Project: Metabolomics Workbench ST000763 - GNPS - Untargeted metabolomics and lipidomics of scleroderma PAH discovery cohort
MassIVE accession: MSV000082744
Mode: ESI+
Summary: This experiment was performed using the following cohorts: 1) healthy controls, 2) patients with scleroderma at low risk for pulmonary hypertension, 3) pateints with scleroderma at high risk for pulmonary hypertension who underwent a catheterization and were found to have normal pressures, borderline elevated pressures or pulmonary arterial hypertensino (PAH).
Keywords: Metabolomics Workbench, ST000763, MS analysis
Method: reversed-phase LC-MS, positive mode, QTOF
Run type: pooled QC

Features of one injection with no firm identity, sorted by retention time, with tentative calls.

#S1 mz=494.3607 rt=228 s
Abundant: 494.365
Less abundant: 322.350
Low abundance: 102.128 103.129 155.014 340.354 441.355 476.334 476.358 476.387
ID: Ion formula C25H53NO6P+; adduct and structure open. A better scan would help confirm this.

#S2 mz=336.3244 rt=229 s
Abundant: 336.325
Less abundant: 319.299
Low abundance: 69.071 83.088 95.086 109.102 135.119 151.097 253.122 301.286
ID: Tentative composition C22H42NO+.
Peaks: 69.071 C5H9+; 95.086 C7H11+; 109.102 C8H13+; 319.299 C22H39O+ (NH3 lost); 336.325 precursor

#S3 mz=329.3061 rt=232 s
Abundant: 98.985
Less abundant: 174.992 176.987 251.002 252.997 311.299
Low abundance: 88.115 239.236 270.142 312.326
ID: Likely formula C20H40O3 ([M+H]+, ion C20H41O3+). Much of the strong signal is not assigned to this ion.

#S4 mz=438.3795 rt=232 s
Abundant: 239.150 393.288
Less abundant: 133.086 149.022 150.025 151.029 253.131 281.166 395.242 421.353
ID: Mass differences fit NH3 to 421.353. No formula scored well. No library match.

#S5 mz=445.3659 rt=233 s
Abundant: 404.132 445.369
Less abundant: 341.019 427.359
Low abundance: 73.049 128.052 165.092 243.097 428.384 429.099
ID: Tentative composition C29H49O3+. A better scan would help confirm this. Much of the strong signal is not assigned to this ion.

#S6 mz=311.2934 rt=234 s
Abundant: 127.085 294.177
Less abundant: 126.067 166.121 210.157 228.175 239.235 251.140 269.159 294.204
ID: No formula scored well. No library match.

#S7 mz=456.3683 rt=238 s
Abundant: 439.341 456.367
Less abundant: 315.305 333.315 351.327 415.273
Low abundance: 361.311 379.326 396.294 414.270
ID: Likely formula C26H46O5 ([M+NH4]+, ion C26H50NO5+).
Chance of each structure for C26H46O5 [M+NH4]+: CCCCCCCCCCCCCCCCCC=C1CC(CO)(COC(C)=O)OC1=O: 0.23; none of these: 0.77
Peaks: 315.305 C23H39+; 333.315 C23H41O+; 351.327 C23H43O2+; 361.311 C24H41O2+ (C2H9NO3 lost); 439.341 C26H47O5+ (NH3 lost); 456.367 precursor

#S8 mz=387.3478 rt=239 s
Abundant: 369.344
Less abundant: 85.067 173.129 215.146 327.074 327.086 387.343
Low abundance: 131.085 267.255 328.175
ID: Ion formula C23H47O4+; adduct and structure open. A better scan would help confirm this. Much of the strong signal is not assigned to this ion.

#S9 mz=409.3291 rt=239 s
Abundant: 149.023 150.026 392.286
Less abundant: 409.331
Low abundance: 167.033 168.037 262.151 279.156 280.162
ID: Ion formula C23H46NaO4+; adduct and structure open. This ion alone may not settle the call.

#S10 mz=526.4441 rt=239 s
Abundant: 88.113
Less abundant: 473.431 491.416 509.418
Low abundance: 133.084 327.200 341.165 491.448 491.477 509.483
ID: Mass differences fit NH3 to 509.418. By mass alone: 88.113 C5H14N+. No formula scored well. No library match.

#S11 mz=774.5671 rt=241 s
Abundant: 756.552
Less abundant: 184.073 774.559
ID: Likely the lipid PC 34:2;O (C42H80NO9P, [M+H]+).
Peaks: 184.073 C5H15NO4P+; 756.552 C42H79NO8P+ (H2O lost); 774.559 precursor

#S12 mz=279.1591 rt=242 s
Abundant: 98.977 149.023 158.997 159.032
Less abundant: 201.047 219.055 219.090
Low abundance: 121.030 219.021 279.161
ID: Tentative composition C16H23O4+. Possibly formed in the source. Much of the strong signal is not assigned to this ion.

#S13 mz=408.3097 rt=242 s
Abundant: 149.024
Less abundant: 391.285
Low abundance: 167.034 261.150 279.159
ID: Likely formula C24H38O4 ([M+NH4]+, ion C24H42NO4+). Likely class: Benzene and substituted derivatives.
Chance of each structure for C24H38O4 [M+NH4]+: Bis(2-ethylhexyl) terephthalate, CCCCC(CC)COC(=O)c1ccc(C(=O)OCC(CC)CCCC)cc1: 0.30; bis(2-ethylhexyl) benzene-1,3-dicarboxylate, CCCCC(CC)COC(=O)c1cccc(C(=O)OCC(CC)CCCC)c1: 0.09; dioctyl benzene-1,4-dicarboxylate, CCCCCCCCOC(=O)c1ccc(C(=O)OCCCCCCCC)cc1: 0.06; bis(6-methylheptyl) benzene-1,3-dicarboxylate, CC(C)CCCCCOC(=O)c1cccc(C(=O)OCCCCCC(C)C)c1: 0.04; dioctyl benzene-1,3-dicarboxylate, CCCCCCCCOC(=O)c1cccc(C(=O)OCCCCCCCC)c1: 0.04; none of these: 0.47
Peaks: 149.024 C8H5O3+; 167.034 C8H7O4+; 279.159 C16H23O4+; 391.285 C24H39O4+ (NH3 lost)

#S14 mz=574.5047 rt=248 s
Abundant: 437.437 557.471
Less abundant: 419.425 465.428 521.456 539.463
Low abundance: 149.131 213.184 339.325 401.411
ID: No formula scored well. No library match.

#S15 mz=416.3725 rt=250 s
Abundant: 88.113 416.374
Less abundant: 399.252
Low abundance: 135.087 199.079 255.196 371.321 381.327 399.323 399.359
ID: Tentative composition C24H50NO4+. A better scan would help confirm this.

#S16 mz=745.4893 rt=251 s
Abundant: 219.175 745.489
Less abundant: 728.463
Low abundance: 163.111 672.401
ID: Tentatively CC(C)(C)c1cc(Cn2c(=O)n(Cc3cc(C(C)(C)C)c(O)c(C(C)(C)C)c3)c(=O)n(Cc3cc(C(C)(C)C)c(O)c(C(C)(C)C)c3)c2=O)ccc1O (C44H61N3O6, [M+NH4]+). Likely class: Benzene and substituted derivatives.
Chance of each structure for C44H61N3O6 [M+NH4]+: CC(C)(C)c1cc(Cn2c(=O)n(Cc3cc(C(C)(C)C)c(O)c(C(C)(C)C)c3)c(=O)n(Cc3cc(C(C)(C)C)c(O)c(C(C)(C)C)c3)c2=O)ccc1O: 0.67; none of these: 0.33
Peaks: 219.175 C15H23O+; 728.463 C44H62N3O6+ (NH3 lost); 745.489 precursor

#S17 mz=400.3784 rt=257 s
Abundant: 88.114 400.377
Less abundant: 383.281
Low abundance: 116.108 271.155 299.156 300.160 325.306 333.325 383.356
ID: Likely formula C24H49NO3 ([M+H]+, ion C24H50NO3+).

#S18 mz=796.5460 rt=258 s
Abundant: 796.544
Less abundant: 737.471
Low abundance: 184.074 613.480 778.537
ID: Tentatively the lipid PC 34:2;O (C42H80NO9P, [M+Na]+). This ion alone may not settle the call.
Peaks: 737.471 C39H71NaO9P+ (C3H9N lost); 778.537 C42H78NNaO8P+ (H2O lost); 796.544 precursor

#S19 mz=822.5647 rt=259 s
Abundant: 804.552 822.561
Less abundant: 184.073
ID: Likely the lipid PC 38:6;O (C46H80NO9P, [M+H]+).
Peaks: 184.073 C5H15NO4P+; 804.552 C46H79NO8P+ (H2O lost); 822.561 precursor

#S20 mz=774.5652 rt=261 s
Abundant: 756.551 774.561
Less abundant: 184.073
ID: Likely the lipid PC 34:2;O (C42H80NO9P, [M+H]+).
Peaks: 184.073 C5H15NO4P+; 756.551 C42H79NO8P+ (H2O lost); 774.561 precursor

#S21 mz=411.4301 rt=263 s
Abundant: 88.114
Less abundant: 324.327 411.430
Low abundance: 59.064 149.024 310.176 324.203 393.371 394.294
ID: Tentative composition C26H55N2O+. A better scan would help confirm this.

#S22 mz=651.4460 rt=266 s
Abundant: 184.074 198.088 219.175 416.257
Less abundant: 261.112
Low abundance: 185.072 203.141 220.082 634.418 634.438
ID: Candidate ion formulas, none certain: C36H60N4NaO5+ (score 0.10, explains 78%). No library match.

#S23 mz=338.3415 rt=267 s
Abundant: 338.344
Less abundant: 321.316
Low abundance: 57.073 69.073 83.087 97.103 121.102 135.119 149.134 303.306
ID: Ion formula C22H44NO+; adduct and structure open. A better scan would help confirm this.
Peaks: 121.102 C9H13+; 149.134 C11H17+; 303.306 C22H39+ (H2O + NH3 lost); 321.316 C22H41O+ (NH3 lost); 338.344 precursor

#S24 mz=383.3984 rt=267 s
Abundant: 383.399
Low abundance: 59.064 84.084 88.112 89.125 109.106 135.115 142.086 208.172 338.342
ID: Tentative composition C24H51N2O+.
Chance of each structure for C24H50N2O [M+H]+: N-[3-(dimethylamino)propyl]nonadecanamide, CCCCCCCCCCCCCCCCCCC(=O)NCCCN(C)C: 0.29; none of these: 0.71
Peaks: 88.112 C5H14N+; 338.342 C22H44NO+ (C2H7N lost); 383.399 precursor

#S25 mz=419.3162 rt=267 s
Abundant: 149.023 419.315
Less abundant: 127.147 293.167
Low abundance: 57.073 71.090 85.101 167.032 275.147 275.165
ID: Likely formula C26H42O4 ([M+H]+, ion C26H43O4+). A better scan would help confirm this.
Chance of each structure for C26H42O4 [M+H]+: Diisononyl phthalate, CC(C)CCCCCCOC(=O)c1ccccc1C(=O)OCCCCCCC(C)C: 0.23; Bis(3,5,5-trimethylhexyl) phthalate, CC(CCOC(=O)c1ccccc1C(=O)OCCC(C)CC(C)(C)C)CC(C)(C)C: 0.09; bis(4,5,5-trimethylhexyl) benzene-1,2-dicarboxylate, CC(CCCOC(=O)c1ccccc1C(=O)OCCCC(C)C(C)(C)C)C(C)(C)C: 0.04; none of these: 0.64
Peaks: 85.101 C6H13+; 149.023 C8H5O3+; 275.165 C17H23O3+; 419.315 precursor

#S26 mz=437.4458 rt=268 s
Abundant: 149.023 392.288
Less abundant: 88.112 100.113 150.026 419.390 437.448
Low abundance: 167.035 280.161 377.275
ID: Tentative composition C28H57N2O+. A better scan would help confirm this.

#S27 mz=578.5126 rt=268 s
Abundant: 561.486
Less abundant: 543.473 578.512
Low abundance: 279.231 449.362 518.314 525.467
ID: Likely formula C36H64O4 ([M+NH4]+, ion C36H68NO4+). Likely class: Fatty Acyls.
Chance of each structure for C36H64O4 [M+NH4]+: CCCCCCC1C=CC(CCCCCCCC(=O)O)C(C=CCCCCCCCC(=O)O)C1CCCCCC: 0.30; CCCCCC=CCC1C(CCCCCC)C=CC(CCCCCCCC(=O)O)C1CCCCCCCC(=O)O: 0.13; CCCCCC1C=CC(CCCCCCCCC(=O)O)C(C=CCCCCCCCCC(=O)O)C1CCCCC: 0.09; none of these: 0.48
Peaks: 525.467 C36H61O2+ (2 H2O + NH3 lost); 561.486 C36H65O4+ (NH3 lost); 578.512 precursor

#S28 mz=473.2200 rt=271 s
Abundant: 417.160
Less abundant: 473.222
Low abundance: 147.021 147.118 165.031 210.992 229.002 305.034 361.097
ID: Mass differences fit C4H8 to 417.160. Candidate ion formulas, none certain: C23H39O6P2+ (score 0.16, explains 100%). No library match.

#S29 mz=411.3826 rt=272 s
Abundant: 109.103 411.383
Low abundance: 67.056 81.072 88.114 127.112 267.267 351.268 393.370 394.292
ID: Tentative composition C26H51O3+. A better scan would help confirm this.

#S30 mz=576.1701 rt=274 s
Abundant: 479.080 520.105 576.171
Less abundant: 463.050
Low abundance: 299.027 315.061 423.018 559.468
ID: Candidate ion formulas, none certain: C25H31NNaO13+ (score 0.19, explains 82%). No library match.
